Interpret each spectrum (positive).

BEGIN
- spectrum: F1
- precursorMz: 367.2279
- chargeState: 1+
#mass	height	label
81.0704	195	C6H9+
93.0702	160	C7H9+
95.0858	171	C7H11+
107.0858	153	C8H11+
143.0855	151	C11H11+
145.1009	196	C11H13+
155.0851	145	C12H11+
157.1010	470	C12H13+
159.1170	233	C12H15+
171.1165	168	C13H15+ loss of C11H16O3
183.1167	179	C14H15+ loss of C10H16O3
195.1163	135	C15H15+ loss of C9H16O3
197.1320	187	C15H17+ loss of C9H14O3
209.1337	213	C16H17+ loss of C8H14O3
243.1375	204	C16H19O2+ loss of C8H12O
269.1890	142
333.2195	267
351.2316	999
END
Best ion formula, uncertain: C24H31O3+. It comes off at 4.5 min.

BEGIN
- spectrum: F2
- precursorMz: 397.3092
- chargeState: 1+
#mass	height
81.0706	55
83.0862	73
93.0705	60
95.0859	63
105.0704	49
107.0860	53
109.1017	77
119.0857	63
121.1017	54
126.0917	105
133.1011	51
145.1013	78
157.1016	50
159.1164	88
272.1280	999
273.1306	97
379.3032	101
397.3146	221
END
Best ion formula, uncertain: C27H41O2+. A better scan would help confirm this. Much of the strong signal is not assigned to this ion. It comes off at 4.4 min.

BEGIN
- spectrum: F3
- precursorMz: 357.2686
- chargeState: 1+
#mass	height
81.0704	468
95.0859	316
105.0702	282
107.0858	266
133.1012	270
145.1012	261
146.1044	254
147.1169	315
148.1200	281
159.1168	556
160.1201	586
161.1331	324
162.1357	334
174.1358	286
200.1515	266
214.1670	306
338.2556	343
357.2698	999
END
By mass alone: 147.1169 C11H15+, 145.1012 C11H13+, 133.1012 C10H13+, 107.0858 C8H11+, 105.0702 C8H9+, 95.0859 C7H11+, 81.0704 C6H9+. It comes off at 4.5 min.

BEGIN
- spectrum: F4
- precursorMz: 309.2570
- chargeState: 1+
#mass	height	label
81.0705	64	C6H9+
95.0859	54	C7H11+
105.0702	43	C8H9+
109.1014	61	C8H13+
135.1169	54	C10H15+ loss of C13H18
145.1010	70	C11H13+ loss of C12H20
147.1168	91	C11H15+ loss of C12H18
149.1324	55	C11H17+ loss of C12H16
159.1168	121	C12H15+ loss of C11H18
161.1324	110	C12H17+ loss of C11H16
173.1323	63	C13H17+ loss of C10H16
185.1323	56	C14H17+ loss of C9H16
199.1482	115	C15H19+ loss of C8H14
201.1637	51	C15H21+ loss of C8H12
213.1636	98	C16H21+ loss of C7H12
227.1791	42	C17H23+ loss of C6H10
253.1950	49	C19H25+ loss of C4H8
309.2570	999	C23H33+ (precursor)
END
Best ion formula, uncertain: C23H33+. The call may need more than this one scan. It comes off at 4.5 min.

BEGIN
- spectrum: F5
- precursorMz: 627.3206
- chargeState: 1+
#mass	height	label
83.0856	44	C6H11+
108.0812	83	C7H10N+
126.0914	220	C7H12NO+
150.0914	999	C9H12NO+
166.0686	271	C9H12NS+
168.0477	189	C8H10NOS+
168.1016	196	C9H14NO2+
210.0582	251	C10H12NO2S+
219.1067	44
233.1652	146	C14H21N2O+
275.1754	710	C16H23N2O2+
276.1754	46
291.1533	71	C16H23N2OS+
293.1854	296	C16H25N2O3+
335.1428	202
END
Ion C33H47N4O6S+, likely [M+H]+ of C33H46N4O6S; structure open. It comes off at 4.6 min.

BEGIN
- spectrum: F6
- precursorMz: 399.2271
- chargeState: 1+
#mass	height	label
81.0704	96	C6H9+
83.0861	67	C6H11+
95.0859	96	C7H11+
107.0496	247	C7H7O+
107.0858	61	C8H11+
108.0809	144	C7H10N+
109.1014	99	C8H13+
133.1014	77	C10H13+
150.0914	180	C9H12NO+
159.1167	78	C12H15+
161.1328	63	C12H17+
168.1019	999	C9H14NO2+
214.1223	118	C14H16NO+ loss of C9H15NO3
274.1439	504	C16H20NO3+ loss of C7H11NO
275.1756	180	C16H23N2O2+ loss of C7H8O2
293.1861	321	C16H25N2O3+ loss of C7H6O
381.3164	89
399.2266	138	C23H31N2O4+ (precursor)
END
Ion C23H31N2O4+, likely [M+H]+ of C23H30N2O4; structure open. It comes off at 4.6 min.

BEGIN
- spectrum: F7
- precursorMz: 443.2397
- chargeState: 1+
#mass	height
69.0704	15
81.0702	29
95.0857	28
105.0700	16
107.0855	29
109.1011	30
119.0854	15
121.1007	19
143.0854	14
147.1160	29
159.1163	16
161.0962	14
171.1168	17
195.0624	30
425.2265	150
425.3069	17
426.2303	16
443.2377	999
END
By mass alone: 171.1168 C13H15+, 143.0854 C11H11+, 119.0854 C9H11+, 109.1011 C8H13+, 107.0855 C8H11+, 105.0700 C8H9+, 95.0857 C7H11+, 81.0702 C6H9+, 69.0704 C5H9+. It comes off at 4.5 min.

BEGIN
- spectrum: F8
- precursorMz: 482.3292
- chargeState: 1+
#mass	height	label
75.0270	999	C3H7S+
92.0535	279	C3H10NS+
107.0859	57	C8H11+
145.1012	58	C11H13+
147.1169	75	C11H15+
159.1170	85	C12H15+
161.1323	57	C12H17+
174.0948	192	C8H16NOS+
213.1634	98	C16H21+
227.1797	73	C17H23+
231.1741	69	C16H23O+
319.2404	105
337.2533	180	C24H33O+ loss of C3H15NO3S
355.2638	67	C24H35O2+ loss of C3H13NO2S
428.2990	313	C27H42NOS+ loss of 3 H2O
429.3025	57
446.3088	371	C27H44NO2S+ loss of 2 H2O
447.3091	57
END
[M+H]+ of C27H47NO4S; a weak lead is CSCCNC(=O)CCC(C)C1CCC2C3C(O)CC4CC(O)CCC4(C)C3CC(O)C12C or something close to it. It comes off at 4.6 min.
Possible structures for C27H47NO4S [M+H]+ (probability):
36% CSCCNC(=O)CCC(C)C1CCC2C3C(O)CC4CC(O)CCC4(C)C3CC(O)C12C
14% CSCCNC(=O)CCC(C)C1CCC2C3C(O)C(O)C4CC(O)CCC4(C)C3CCC12C
3% CSCCNC(=O)CCC(C)C1C(O)CC2C3C(O)CC4CC(O)CCC4(C)C3CCC21C (in silico)
47% none of these

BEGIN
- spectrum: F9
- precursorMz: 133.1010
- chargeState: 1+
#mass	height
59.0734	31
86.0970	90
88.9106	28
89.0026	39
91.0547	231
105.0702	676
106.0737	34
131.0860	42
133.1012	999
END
Mass differences fit C2H4 to 105.0702, C3H6 to 91.0547. By mass alone: 131.0860 C10H11+, 105.0702 C8H9+, 91.0547 C7H7+. Commonly read as 91.0547 (benzyl or tropylium), though other structures fit. It comes off at 4.5 min.

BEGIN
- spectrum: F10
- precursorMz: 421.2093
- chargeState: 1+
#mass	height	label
81.0703	46	C6H9+
93.0703	41	C7H9+
95.0860	82	C7H11+
109.1016	55	C8H13+
119.0857	63	C9H11+
121.1014	51	C9H13+
133.1010	73	C10H13+
145.1010	45	C11H13+
148.0733	60	C7H11NNaO+
157.1009	53	C12H13+
159.1165	41	C12H15+
190.0830	43
315.1676	999	C16H24N2NaO3+ loss of C7H6O
316.1704	105
403.2846	56
421.2092	834	C23H30N2NaO4+ (precursor)
END
Ion C23H30N2NaO4+, likely [M+Na]+ of C23H30N2O4; structure open. It comes off at 4.6 min.

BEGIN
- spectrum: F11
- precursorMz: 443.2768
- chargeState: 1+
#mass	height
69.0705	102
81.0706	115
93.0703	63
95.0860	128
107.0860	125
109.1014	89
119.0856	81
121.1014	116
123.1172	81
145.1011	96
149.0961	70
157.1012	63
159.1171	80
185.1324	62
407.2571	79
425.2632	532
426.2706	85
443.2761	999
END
Mass differences fit 2 H2O to 407.2571. By mass alone: 159.1171 C12H15+, 157.1012 C12H13+, 149.0961 C10H13O+, 145.1011 C11H13+, 123.1172 C9H15+, 121.1014 C9H13+, 119.0856 C9H11+, 109.1014 C8H13+, 107.0860 C8H11+, 95.0860 C7H11+, 93.0703 C7H9+, 81.0706 C6H9+, 69.0705 C5H9+. It comes off at 4.6 min.

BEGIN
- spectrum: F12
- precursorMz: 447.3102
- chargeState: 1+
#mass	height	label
75.0270	999
81.0706	279	C6H9+
92.0534	349
93.0704	187	C7H9+
95.0861	323	C7H11+
107.0858	215	C8H11+
109.1016	370	C8H13+
119.0857	201	C9H11+
121.1016	203	C9H13+
133.1017	173	C10H13+
145.1010	197	C11H13+
147.1170	337	C11H15+
157.1015	160	C12H13+
159.1171	254	C12H15+
199.1477	160	C15H19+
337.2528	166	C24H33O+ loss of C3H10O4
429.2975	416
447.3144	241	C27H43O5+ (precursor)
END
Best ion formula, uncertain: C27H43O5+. It comes off at 4.6 min.

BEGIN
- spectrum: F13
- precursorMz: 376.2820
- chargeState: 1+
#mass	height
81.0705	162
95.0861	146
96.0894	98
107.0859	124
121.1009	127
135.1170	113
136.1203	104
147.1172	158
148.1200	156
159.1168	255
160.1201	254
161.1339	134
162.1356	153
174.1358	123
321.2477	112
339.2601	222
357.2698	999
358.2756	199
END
Best ion formula, uncertain: C23H38NO3+. It comes off at 4.6 min.

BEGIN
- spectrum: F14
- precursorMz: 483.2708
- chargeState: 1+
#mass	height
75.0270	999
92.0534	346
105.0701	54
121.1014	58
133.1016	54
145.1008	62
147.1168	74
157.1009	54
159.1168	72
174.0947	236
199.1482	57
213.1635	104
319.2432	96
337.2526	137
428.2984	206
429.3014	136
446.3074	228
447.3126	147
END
By mass alone: 159.1168 C12H15+, 157.1009 C12H13+, 147.1168 C11H15+, 145.1008 C11H13+, 133.1016 C10H13+, 121.1014 C9H13+, 105.0701 C8H9+. It comes off at 4.6 min.

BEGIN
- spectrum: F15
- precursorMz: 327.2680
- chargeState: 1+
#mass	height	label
81.0705	135	C6H9+
95.0859	142	C7H11+
107.0858	105	C8H11+
109.1016	155	C8H13+
121.1012	95	C9H13+
133.1013	102	C10H13+ loss of C13H22O
135.1169	169	C10H15+ loss of C13H20O
147.1168	236	C11H15+ loss of C12H20O
149.1324	146	C11H17+ loss of C12H18O
159.1168	196	C12H15+ loss of C11H20O
161.1325	209	C12H17+ loss of C11H18O
173.1323	109	C13H17+ loss of C10H18O
199.1481	183	C15H19+ loss of C8H16O
202.0838	261
213.1637	180	C16H21+ loss of C7H14O
253.1950	167	C19H25+ loss of C4H10O
309.2569	670
327.2680	999	C23H35O+ (precursor)
END
The ion is C23H35O+. It comes off at 4.5 min.
Possible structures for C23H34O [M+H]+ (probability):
7% C=C1C=CCC23CCC4C(CCC5CC(O)CCC54C)C2CCC13
6% C#CC(C)C1CCC2C3CC=C4CC(O)CCC4(C)C3CCC12C
3% CC1CC(O)CC2CCC3=C4CCC5CCCCC5C4=CCC3C12
84% none of these

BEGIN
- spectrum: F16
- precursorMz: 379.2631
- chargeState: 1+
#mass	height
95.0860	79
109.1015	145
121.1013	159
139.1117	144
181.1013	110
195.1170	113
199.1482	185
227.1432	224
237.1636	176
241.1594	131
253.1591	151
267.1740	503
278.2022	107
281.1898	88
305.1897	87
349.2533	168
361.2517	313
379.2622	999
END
Mass differences fit CH2O to 349.2533. By mass alone: 139.1117 C9H15O+, 121.1013 C9H13+, 109.1015 C8H13+, 95.0860 C7H11+. It comes off at 4.6 min.

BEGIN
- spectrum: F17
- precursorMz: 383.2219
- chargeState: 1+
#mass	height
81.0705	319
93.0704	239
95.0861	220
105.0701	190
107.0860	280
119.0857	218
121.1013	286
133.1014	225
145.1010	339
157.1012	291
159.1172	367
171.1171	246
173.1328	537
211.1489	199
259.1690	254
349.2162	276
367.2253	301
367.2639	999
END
By mass alone: 173.1328 C13H17+, 171.1171 C13H15+, 159.1172 C12H15+, 157.1012 C12H13+, 145.1010 C11H13+, 133.1014 C10H13+, 121.1013 C9H13+, 119.0857 C9H11+, 107.0860 C8H11+, 105.0701 C8H9+, 95.0861 C7H11+, 93.0704 C7H9+, 81.0705 C6H9+. It comes off at 4.5 min.

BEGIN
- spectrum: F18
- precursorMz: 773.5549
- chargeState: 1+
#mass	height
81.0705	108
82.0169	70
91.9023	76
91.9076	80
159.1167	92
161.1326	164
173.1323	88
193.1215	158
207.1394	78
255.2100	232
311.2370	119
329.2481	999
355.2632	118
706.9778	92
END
By mass alone: 173.1323 C13H17+, 161.1326 C12H17+, 159.1167 C12H15+, 81.0705 C6H9+. It comes off at 4.6 min.

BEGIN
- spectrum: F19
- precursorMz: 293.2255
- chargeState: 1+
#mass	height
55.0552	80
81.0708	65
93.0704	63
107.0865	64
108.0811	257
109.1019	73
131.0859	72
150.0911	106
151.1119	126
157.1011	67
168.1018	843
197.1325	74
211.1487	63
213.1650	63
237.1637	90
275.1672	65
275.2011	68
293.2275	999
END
Best ion formula, uncertain: C22H29+. This ion alone may not settle the call. Much of the strong signal is not assigned to this ion. It comes off at 4.6 min.

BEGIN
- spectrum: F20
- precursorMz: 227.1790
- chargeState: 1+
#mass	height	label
56.9656	235
81.0704	102	C6H9+ loss of C11H14
95.0861	134	C7H11+ loss of C10H12
105.0701	99	C8H9+ loss of C9H14
119.0858	129	C9H11+ loss of C8H12
131.0856	142	C10H11+ loss of C7H12
143.0858	120	C11H11+ loss of C6H12
145.1015	161	C11H13+ loss of C6H10
157.1014	114	C12H13+ loss of C5H10
159.1171	125	C12H15+ loss of C5H8
171.1166	194	C13H15+ loss of C4H8
185.1325	96	C14H17+ loss of C3H6
199.1481	102	C15H19+ loss of C2H4
200.1137	135
206.1142	129
215.1189	376
224.1246	465
227.1790	999	C17H23+ (precursor)
END
Best ion formula, uncertain: C17H23+. It comes off at 4.6 min.

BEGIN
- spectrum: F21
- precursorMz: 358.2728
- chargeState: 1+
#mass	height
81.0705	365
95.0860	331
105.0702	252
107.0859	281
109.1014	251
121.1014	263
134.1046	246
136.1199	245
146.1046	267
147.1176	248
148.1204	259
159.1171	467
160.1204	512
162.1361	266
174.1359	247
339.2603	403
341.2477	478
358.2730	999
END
Mass differences fit NH3 to 341.2477. By mass alone: 159.1171 C12H15+, 147.1176 C11H15+, 121.1014 C9H13+, 109.1014 C8H13+, 107.0859 C8H11+, 105.0702 C8H9+, 95.0860 C7H11+, 81.0705 C6H9+. It comes off at 4.6 min.

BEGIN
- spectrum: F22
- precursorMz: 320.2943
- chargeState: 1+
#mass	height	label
58.0659	158	C3H8N+
81.0704	24	C6H9+
91.0547	472	C7H7+
95.0862	26	C7H11+
107.0856	25	C8H11+
159.1172	22	C12H15+ loss of C9H23NO
228.2320	252	C14H30NO+ loss of C7H8
268.0787	20
320.2946	999	C21H38NO+ (precursor)
END
Ion C21H38NO+, likely [M]+ of C21H38NO; structure open. It comes off at 4.4 min.
Possible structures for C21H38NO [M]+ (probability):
30% benzyl-(2-hydroxydodecyl)-dimethylazanium, CCCCCCCCCCC(O)C[N+](C)(C)Cc1ccccc1
11% benzyl-(11-hydroxydodecyl)-dimethylazanium, CC(O)CCCCCCCCCC[N+](C)(C)Cc1ccccc1
4% benzyl-(12-hydroxydodecyl)-dimethylazanium, C[N+](C)(CCCCCCCCCCCCO)Cc1ccccc1
4% benzyl-(7-hydroxydodecyl)-dimethylazanium, CCCCCC(O)CCCCCC[N+](C)(C)Cc1ccccc1
51% none of these

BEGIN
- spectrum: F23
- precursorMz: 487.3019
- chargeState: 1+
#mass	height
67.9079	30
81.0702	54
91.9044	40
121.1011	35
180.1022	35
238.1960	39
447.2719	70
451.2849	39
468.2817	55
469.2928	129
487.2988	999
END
Mass differences fit H2O to 469.2928. By mass alone: 121.1011 C9H13+, 81.0702 C6H9+. It comes off at 4.4 min.

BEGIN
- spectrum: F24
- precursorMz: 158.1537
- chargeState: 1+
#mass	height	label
55.9352	24
57.0707	104	C4H9+ loss of C5H11NO
102.0917	416	C5H12NO+ loss of C4H8
117.0698	36
117.9599	17
128.9507	25
129.0699	18
131.0858	48
144.0931	25
158.1539	999	C9H20NO+ (precursor)
END
Ion C9H20NO+, likely [M+H]+ of C9H19NO; structure open. A better scan would help confirm this. It comes off at 4.6 min.

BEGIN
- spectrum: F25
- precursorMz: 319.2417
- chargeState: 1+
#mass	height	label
81.0705	77	C6H9+
91.0548	55	C7H7+
95.0860	80	C7H11+
105.0701	48	C8H9+
107.0857	67	C8H11+
109.1019	67	C8H13+
121.1016	58	C9H13+ loss of C15H18
147.1170	54	C11H15+ loss of C13H16
159.1171	103	C12H15+ loss of C12H16
195.1171	53	C15H15+ loss of C9H16
197.1328	55	C15H17+ loss of C9H14
209.1318	125
211.1485	62	C16H19+ loss of C8H12
223.1488	150	C17H19+ loss of C7H12
237.1641	83	C18H21+ loss of C6H10
263.1797	123	C20H23+ loss of C4H8
277.1939	51
319.2425	999	C24H31+ (precursor)
END
Best ion formula, uncertain: C24H31+. It comes off at 4.6 min.

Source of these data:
Species: Rattus norvegicus
Acquired on: Q Exactive
Preparation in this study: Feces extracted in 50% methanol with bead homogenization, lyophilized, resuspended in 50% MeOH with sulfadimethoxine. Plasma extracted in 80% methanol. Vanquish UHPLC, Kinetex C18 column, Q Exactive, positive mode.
Sample metadata: strain: Sprague Dawley; material: feces; extract: methanol-water methanol-water (1:1); sleep: ad libitum; time: time point 4; latitude and longitude as deposited: 42.06 N, 87.67 W; method: C18 reverse phase, positive mode, Q Exactive; treatment: prebiotic diet (GOS and polydextrose)
Title: ONR Primary - Stool and Plasma
